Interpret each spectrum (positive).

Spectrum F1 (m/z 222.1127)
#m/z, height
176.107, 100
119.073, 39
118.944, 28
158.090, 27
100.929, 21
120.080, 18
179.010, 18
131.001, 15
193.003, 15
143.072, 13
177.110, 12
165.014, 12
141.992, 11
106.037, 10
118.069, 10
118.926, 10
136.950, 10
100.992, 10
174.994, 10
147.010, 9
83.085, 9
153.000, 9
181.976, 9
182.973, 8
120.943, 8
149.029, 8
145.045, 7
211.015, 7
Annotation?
Likely formula C12H15NO3 ([M+H]+, ion C12H16NO3+). Much of the strong signal is not assigned to this ion. It comes off at 115 s.

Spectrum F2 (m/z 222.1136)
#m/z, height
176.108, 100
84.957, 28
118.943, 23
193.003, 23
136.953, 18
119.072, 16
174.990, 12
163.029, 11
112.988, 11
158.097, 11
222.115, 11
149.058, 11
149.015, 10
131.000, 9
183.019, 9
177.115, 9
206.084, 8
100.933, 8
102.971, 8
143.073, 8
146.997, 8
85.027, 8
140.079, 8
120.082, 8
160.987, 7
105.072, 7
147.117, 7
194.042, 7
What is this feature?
Likely formula C12H15NO3 ([M+H]+, ion C12H16NO3+). It comes off at 115 s.

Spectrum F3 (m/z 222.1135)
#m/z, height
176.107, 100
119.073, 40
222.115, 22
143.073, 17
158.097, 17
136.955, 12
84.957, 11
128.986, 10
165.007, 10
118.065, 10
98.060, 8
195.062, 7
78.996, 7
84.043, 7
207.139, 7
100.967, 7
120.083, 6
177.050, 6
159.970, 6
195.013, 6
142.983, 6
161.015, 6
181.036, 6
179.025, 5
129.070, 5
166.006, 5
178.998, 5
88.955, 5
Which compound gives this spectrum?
Likely formula C12H15NO3 ([M+H]+, ion C12H16NO3+). (p = 0.81). It comes off at 118 s.
Peak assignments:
  98.060 C5H8NO+
  118.065 C8H8N+
  119.073 C8H9N+•
  129.070 C10H9+
  143.073 C10H9N+•
  158.097 C11H12N+
  176.107 C11H14NO+
  222.115 C12H16NO3+ (precursor)

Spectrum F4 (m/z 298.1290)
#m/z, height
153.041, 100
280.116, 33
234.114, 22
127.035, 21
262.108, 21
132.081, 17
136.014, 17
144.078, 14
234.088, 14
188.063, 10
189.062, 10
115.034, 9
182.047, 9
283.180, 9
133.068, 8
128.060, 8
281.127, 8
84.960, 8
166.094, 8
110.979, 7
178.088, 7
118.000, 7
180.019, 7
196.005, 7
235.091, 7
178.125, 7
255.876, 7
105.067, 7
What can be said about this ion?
Ion formula probably C14H20NO6+. This scan alone may not settle the call. It comes off at 121 s.

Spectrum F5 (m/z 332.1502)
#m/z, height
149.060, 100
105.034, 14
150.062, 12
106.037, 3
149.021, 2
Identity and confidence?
Ion formula C18H22NO5+; adduct and structure open. This scan alone may not settle the call. (p = 0.90). It comes off at 121 s.
Peak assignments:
  105.034 C7H5O+
  149.060 C9H9O2+

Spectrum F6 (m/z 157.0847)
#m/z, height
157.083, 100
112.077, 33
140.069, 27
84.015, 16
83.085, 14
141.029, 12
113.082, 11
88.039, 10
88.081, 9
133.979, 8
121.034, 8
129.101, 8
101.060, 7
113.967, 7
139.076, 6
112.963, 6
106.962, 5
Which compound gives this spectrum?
By mass alone: 112.077 C6H10NO+, 101.060 C5H9O2+, 88.039 C3H6NO2+, 83.085 C6H11+. No confident formula. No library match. It comes off at 123 s.

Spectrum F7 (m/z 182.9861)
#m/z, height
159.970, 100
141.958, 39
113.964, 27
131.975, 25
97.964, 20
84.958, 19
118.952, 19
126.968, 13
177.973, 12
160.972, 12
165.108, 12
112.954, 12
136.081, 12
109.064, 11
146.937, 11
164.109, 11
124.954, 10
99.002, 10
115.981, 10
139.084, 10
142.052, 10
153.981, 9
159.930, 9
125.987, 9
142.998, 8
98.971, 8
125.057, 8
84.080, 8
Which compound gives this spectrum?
Reads as inorganic or metal-containing ion. (p = 0.65). It comes off at 125 s.

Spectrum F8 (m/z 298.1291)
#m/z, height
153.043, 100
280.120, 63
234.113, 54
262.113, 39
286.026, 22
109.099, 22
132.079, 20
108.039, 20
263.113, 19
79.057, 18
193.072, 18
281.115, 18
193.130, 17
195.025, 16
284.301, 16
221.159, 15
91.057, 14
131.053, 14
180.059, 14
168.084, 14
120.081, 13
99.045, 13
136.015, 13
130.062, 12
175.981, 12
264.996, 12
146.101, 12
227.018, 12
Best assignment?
Ion formula C14H20NO6+; adduct and structure open. It comes off at 125 s.

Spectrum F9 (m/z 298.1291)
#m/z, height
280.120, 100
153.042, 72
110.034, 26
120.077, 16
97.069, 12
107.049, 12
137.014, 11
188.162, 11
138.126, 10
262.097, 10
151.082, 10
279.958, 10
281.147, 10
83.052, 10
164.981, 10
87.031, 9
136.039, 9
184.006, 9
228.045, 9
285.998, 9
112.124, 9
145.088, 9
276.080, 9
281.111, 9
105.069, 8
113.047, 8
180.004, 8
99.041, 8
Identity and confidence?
Ion formula probably C14H20NO6+. This scan alone may not settle the call. It comes off at 126 s.

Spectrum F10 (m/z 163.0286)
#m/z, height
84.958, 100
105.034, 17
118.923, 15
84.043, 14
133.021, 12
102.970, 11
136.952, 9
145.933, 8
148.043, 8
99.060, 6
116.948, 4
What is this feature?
Reads as inorganic or metal-containing ion. (p = 0.80). It comes off at 127 s.

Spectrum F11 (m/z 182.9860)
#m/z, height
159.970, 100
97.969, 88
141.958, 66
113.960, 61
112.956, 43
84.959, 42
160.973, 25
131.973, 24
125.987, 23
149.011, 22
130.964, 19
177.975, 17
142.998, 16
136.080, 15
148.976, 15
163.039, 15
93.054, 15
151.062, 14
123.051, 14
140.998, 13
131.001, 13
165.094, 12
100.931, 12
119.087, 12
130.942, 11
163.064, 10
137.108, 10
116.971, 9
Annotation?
Reads as inorganic or metal-containing ion. (p = 0.65). It comes off at 128 s.

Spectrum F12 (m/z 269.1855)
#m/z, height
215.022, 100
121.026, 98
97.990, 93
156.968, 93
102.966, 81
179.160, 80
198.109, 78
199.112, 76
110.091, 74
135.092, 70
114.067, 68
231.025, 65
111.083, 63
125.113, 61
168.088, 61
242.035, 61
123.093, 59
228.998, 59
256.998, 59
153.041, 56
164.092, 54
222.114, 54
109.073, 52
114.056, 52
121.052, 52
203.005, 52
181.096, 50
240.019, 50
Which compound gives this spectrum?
By mass alone: 135.092 C8H11N2+, 114.056 C5H8NO2+. No confident formula. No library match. It comes off at 128 s.

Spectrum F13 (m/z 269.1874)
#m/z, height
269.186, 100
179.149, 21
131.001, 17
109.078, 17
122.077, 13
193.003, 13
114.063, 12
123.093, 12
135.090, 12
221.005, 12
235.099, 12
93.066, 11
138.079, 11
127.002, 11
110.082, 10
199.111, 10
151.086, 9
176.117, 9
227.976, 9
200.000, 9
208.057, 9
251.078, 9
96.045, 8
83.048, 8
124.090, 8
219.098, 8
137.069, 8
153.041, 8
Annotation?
By mass alone: 96.045 C5H6NO+. No confident formula. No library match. It comes off at 129 s.

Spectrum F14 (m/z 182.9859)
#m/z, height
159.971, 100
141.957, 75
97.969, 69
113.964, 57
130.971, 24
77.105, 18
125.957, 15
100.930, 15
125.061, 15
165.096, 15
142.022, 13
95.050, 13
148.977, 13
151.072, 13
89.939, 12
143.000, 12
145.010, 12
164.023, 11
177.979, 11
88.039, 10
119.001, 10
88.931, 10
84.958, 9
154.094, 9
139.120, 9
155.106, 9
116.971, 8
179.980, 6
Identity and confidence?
Reads as inorganic or metal-containing ion. This scan alone may not settle the call. (p = 0.78). It comes off at 130 s.

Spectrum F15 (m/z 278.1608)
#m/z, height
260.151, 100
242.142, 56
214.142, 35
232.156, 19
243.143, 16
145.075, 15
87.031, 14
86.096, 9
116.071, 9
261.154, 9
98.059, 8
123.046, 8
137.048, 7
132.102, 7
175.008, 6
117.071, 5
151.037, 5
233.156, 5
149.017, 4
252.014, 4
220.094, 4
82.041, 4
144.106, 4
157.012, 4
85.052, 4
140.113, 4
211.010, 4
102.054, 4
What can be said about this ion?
Ion formula probably C12H24NO6+. This scan alone may not settle the call. It comes off at 130 s.

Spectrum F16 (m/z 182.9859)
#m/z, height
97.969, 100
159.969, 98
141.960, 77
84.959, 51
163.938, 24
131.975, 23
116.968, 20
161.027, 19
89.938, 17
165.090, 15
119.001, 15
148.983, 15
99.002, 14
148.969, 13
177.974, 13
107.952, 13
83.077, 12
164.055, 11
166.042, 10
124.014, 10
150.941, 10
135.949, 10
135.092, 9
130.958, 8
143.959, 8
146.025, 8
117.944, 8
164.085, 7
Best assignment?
Reads as inorganic or metal-containing ion. (p = 0.65). It comes off at 130 s.

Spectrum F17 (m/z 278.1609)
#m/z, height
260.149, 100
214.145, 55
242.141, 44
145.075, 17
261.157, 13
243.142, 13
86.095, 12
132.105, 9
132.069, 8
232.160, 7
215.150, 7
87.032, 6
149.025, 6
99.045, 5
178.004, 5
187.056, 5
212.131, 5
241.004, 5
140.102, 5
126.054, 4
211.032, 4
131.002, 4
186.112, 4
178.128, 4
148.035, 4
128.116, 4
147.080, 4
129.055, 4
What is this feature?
Likely formula C12H23NO6 ([M+H]+, ion C12H24NO6+). This scan alone may not settle the call. (p = 0.75). It comes off at 131 s.
Structure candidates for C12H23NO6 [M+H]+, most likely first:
  O=C(O)CCCCCN1CC(O)C(O)C(O)C1CO 0.15
  none of these 0.85
Peak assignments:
  99.045 C5H7O2+
  126.054 C6H8NO2+
  186.112 C9H16NO3+
  214.145 C11H20NO3+
  260.149 C12H22NO5+

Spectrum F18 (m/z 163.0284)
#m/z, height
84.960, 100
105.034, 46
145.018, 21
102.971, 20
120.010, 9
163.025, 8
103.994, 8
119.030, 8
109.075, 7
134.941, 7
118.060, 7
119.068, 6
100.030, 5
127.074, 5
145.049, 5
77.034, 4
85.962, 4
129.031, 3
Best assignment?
Reads as inorganic or metal-containing ion. (p = 0.80). It comes off at 131 s.

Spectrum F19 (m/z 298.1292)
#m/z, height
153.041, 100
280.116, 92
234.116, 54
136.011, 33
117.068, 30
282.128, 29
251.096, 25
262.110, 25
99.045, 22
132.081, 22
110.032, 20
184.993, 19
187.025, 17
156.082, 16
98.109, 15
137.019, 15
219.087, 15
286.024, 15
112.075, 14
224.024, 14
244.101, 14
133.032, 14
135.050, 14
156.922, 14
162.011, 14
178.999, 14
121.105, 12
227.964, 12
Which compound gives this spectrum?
Ion formula probably C14H20NO6+. It comes off at 131 s.

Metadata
Organism: Homo sapiens
Instrument: maXis
Study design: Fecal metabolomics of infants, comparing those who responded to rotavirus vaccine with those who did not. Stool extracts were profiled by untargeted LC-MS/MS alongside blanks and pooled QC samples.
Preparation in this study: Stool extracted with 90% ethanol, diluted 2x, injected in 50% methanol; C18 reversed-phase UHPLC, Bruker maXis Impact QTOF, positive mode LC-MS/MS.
Clinical group: rotavirus vaccine non-responder
Material: stool
Cesarean delivery: No
Treatment: antibiotic use: <1 month
Extract: 90% ethanol
Project: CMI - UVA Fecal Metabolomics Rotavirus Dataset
Keywords: CMI, GNPS, Fecal, Metabolomics
